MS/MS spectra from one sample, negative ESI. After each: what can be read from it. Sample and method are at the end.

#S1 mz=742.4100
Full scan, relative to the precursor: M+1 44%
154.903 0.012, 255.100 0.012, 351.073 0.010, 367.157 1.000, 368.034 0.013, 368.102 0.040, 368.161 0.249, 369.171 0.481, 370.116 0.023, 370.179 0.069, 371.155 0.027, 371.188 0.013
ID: Ranked ion formulas (unconfirmed): C34H65NO14P- (score 0.69, explains 97%); C41H60NO11- (score 0.19, explains 97%). Under C34H65NO14P-: fragments: 370.179 C25H24NO2-, 369.171 C15H29O10-. Retention 346 s. CE 57.

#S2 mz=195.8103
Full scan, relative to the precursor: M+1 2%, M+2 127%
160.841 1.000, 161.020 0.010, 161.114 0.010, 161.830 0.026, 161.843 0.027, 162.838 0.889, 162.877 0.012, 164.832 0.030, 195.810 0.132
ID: Reads as inorganic or metal-containing ion. Retention 207 s. CE 13.2.

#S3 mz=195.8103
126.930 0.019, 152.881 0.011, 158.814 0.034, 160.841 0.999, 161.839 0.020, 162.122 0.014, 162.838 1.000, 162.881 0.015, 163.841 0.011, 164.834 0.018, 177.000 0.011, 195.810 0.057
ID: Reads as inorganic or metal-containing ion. Retention 321 s. CE 13.2.

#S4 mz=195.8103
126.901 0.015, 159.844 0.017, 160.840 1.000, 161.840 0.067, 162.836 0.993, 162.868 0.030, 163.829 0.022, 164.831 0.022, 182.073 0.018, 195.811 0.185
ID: Reads as inorganic or metal-containing ion. Retention 262 s. CE 13.2.

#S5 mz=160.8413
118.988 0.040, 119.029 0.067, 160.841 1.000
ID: Reads as inorganic or metal-containing ion. This scan alone may not settle the call. Retention 251 s. CE 10.4.

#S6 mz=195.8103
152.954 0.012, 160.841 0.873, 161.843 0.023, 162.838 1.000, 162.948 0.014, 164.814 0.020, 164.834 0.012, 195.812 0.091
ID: Reads as inorganic or metal-containing ion. Retention 286 s. CE 13.2.

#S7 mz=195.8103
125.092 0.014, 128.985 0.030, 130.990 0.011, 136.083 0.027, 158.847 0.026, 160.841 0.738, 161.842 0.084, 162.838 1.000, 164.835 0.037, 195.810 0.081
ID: Reads as inorganic or metal-containing ion. Retention 343 s. CE 13.2.

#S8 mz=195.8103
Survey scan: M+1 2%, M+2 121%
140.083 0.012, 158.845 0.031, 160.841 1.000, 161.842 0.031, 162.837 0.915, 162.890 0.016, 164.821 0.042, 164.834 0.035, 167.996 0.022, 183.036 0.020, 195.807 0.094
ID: Reads as inorganic or metal-containing ion. Retention 240 s. CE 13.2.

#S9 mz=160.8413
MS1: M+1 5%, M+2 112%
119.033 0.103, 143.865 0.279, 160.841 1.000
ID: Reads as inorganic or metal-containing ion. Retention 217 s. CE 10.4.

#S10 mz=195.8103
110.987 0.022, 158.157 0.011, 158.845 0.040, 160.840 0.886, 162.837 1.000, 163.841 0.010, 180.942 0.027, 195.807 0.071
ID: Reads as inorganic or metal-containing ion. Retention 273 s. CE 13.2.

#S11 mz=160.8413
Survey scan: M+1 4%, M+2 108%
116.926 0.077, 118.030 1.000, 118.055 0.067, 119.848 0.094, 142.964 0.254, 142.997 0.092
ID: Reads as inorganic or metal-containing ion. This scan alone may not settle the call. Retention 229 s. CE 10.4.

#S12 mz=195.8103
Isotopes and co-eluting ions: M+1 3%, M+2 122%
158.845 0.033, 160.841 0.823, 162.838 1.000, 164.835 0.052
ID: Reads as inorganic or metal-containing ion. Retention 217 s. CE 13.2.

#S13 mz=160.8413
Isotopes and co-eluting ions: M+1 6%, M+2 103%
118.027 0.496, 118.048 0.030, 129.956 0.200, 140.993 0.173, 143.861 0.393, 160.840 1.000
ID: Reads as inorganic or metal-containing ion. This scan alone may not settle the call. Retention 240 s. CE 10.4.

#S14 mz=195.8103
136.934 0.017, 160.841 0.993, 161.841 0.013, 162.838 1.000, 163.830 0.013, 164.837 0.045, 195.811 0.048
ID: Reads as inorganic or metal-containing ion. Retention 298 s. CE 13.2.

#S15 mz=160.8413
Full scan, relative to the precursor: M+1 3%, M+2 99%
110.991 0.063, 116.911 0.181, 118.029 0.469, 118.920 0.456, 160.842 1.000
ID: Reads as inorganic or metal-containing ion. This scan alone may not settle the call. Retention 207 s. CE 10.4.

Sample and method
Organism: Homo sapiens
Mass spectrometer: Agilent 6550 QTOF
Study design: Case-control metabolomics of follicular fluid from women undergoing IVF, comparing women with unexplained infertility to controls whose male partners had abnormal semen parameters. Samples were analysed by HILIC and reversed-phase LC-MS/MS in positive and negative modes.
Clinical group: unexplained infertility
Method: RPLC negative mode
Material: follicular fluid
Run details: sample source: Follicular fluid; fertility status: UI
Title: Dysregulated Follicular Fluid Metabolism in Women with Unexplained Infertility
